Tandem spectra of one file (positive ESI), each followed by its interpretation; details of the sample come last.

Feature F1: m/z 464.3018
strong (>30%): 335.238 [C24H31O+ loss of C2H11NO5] 336.242
medium (5-30%): 227.144 [C16H19O+] 428.279 [C26H38NO4+ loss of 2 H2O] 253.159 [C18H21O+] 317.228 [C24H29+ loss of C2H13NO6] 353.246 410.270 [C26H36NO3+ loss of 3 H2O] 158.080 235.149 [C18H19+]
Annotation: Tentative composition C26H42NO6+. The call may need more than this one scan. tR 312 s.
Ranked candidates for C26H41NO6 [M+H]+: 7-oxo-glycodeoxycholate, CC(CCC(=O)NCC(=O)O)C1CCC2C3C(=O)CC4CC(O)CCC4(C)C3CC(O)C12C: 0.31 | something else: 0.69

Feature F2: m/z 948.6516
strong (>30%): 466.317 [C26H44NO6+] 488.298 [C23H42N3O8+] 430.296 [C26H40NO4+] 412.286 [C26H38NO3+] 448.307 [C26H42NO5+]
medium (5-30%): 467.320 431.299 413.289 449.310 337.254 [C24H33O+]
Annotation: [2M+NH4]+ of C26H43NO6, probably glycocholic acid, CC(CCC(=O)NCC(=O)O)C1CCC2C3C(O)CC4CC(O)CCC4(C)C3CC(O)C12C. Likely class: Steroids and steroid derivatives. Another ion of the same compound would help confirm this. tR 318 s.

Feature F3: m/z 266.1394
strong (>30%): 146.097 [C10H12N+ loss of C4H8O4]
medium (5-30%): 220.134 [C13H18NO2+ loss of CH2O2] 120.082 [C8H10N+ loss of C6H10O4] 119.072 118.066 [C8H8N+ loss of C6H12O4] 192.104 192.064 131.071 146.061 [C9H8NO+ loss of C5H12O3] 209.081
Annotation: Tentative composition C14H20NO4+. The call may need more than this one scan. tR 202 s.

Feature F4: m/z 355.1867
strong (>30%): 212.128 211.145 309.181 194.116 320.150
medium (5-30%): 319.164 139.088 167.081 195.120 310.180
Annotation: Neutral losses: H2O + NH3 to 320.150, CH2O2 to 309.181. No confident formula. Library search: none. tR 204 s.

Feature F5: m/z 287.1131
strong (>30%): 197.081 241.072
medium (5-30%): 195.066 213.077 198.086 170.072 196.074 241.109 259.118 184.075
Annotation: Neutral losses: C2H6O to 241.072. Ranked ion formulas (unconfirmed): C13H19O7+ 0.93. Top candidate: [M+H]+ of C13H18O7. If C13H19O7+: fragment formulas: 259.118 C12H19O6+, 241.072 C11H13O6+, 213.077 C10H13O5+, 197.081 C10H13O4+, 195.066 C10H11O4+. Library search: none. tR 222 s.

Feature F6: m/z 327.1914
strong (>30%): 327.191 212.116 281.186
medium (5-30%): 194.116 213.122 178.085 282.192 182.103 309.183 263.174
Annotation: Neutral losses: CH2O2 to 281.186. Ranked ion formulas (unconfirmed): C16H27N2O5+ 0.89. Top candidate: [M+H]+ of C16H26N2O5. If C16H27N2O5+: main product ions: 309.183 C16H25N2O4+, 281.186 C15H25N2O3+, 182.103 C6H16NO5+. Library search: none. tR 207 s.

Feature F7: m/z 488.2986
strong (>30%): 488.297 [C26H43NNaO6+ precursor]
medium (5-30%): 470.289 [C26H41NNaO5+ loss of H2O] 413.269 [C26H37O4+ loss of H6NNaO2]
weak (<5%): 471.288 414.277 [C26H38O4+•] 197.080 137.056 209.080 283.114 179.106
Annotation: Likely glycocholic acid, CC(CCC(=O)NCC(=O)O)C1CCC2C3C(O)CC4CC(O)CCC4(C)C3CC(O)C12C or a close isomer (C26H43NO6, [M+Na]+). Likely class: Steroids and steroid derivatives. tR 320 s.

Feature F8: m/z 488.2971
strong (>30%): 488.299 [C26H43NNaO6+ precursor]
medium (5-30%): 470.286 123.043 209.080
weak (<5%): 181.082 137.059 [C8H9O2+] 193.085 471.297 [C26H42NNaO5+•] 269.137 [C12H22NaO5+] 179.068 [C8H12NaO3+]
Annotation: Composition C26H43NNaO6+; not identified further. Likely class: Steroids and steroid derivatives. Another ion of the same compound would help confirm this. tR 295 s.

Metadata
Source given for the study: food metagenome
Mass spectrometer: maXis
Preparation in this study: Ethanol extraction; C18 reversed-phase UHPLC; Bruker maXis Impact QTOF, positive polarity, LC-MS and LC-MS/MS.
Extract: ethanol
Method: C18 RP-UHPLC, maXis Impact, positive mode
Setting: Amazon food
Material: food
Food: Cow liver with onion
Project: UrbanizationGradient Foods
